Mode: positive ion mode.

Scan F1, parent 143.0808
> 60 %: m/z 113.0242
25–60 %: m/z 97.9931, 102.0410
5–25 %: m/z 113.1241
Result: Ion formula probably C6H11N2O2+. Much of the strong signal is not assigned to this ion. Elutes at 9.4 min.

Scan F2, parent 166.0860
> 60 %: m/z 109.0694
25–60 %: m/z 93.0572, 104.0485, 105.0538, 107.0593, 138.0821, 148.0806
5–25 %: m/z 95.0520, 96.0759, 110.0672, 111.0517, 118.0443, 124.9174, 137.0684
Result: Ion formula probably C9H12NO2+. Much of the strong signal is not assigned to this ion. Elutes at 9.6 min.

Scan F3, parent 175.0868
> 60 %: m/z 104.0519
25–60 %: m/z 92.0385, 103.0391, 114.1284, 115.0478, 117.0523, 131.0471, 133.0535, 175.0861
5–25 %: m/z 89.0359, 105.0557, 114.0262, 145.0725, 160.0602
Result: No formula scored well. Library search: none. Elutes at 9.7 min.

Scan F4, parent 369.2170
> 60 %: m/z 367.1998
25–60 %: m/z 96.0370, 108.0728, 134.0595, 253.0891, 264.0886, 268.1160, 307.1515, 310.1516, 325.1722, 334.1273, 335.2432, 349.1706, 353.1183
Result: No formula scored well. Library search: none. Elutes at 9.7 min.

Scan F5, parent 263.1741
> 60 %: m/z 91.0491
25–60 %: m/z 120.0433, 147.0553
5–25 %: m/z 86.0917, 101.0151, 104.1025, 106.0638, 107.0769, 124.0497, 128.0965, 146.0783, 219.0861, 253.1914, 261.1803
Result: Ranked ion formulas (unconfirmed): C15H23N2O2+ 0.21. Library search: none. Elutes at 9.7 min.

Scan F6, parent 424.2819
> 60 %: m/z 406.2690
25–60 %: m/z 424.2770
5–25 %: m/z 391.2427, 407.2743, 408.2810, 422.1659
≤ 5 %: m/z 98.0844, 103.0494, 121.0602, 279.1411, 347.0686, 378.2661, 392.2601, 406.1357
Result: Neutral losses: H2O to 406.2690. Ranked ion formulas (unconfirmed): C22H38N3O5+ 0.47. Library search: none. Elutes at 9.7 min.

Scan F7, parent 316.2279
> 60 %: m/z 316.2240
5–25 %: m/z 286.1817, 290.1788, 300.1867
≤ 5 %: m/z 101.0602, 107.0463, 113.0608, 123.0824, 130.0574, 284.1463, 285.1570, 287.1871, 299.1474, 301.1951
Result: Ion formula probably C20H30NO2+. Elutes at 9.8 min.

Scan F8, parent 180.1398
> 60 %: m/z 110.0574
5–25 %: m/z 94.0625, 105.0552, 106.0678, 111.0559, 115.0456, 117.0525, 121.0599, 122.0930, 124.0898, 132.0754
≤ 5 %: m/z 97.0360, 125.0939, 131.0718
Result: No formula scored well. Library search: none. Elutes at 10.6 min.

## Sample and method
Source: Bacteria (unidentified marine isolate)
Mass spectrometer: micrOTOF-Q II
Insecticidal activity class: C
Material: bacterial culture extract
Extract: ethyl acetate
Method: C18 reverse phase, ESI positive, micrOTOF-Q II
Medium: A1 liquid medium
Project: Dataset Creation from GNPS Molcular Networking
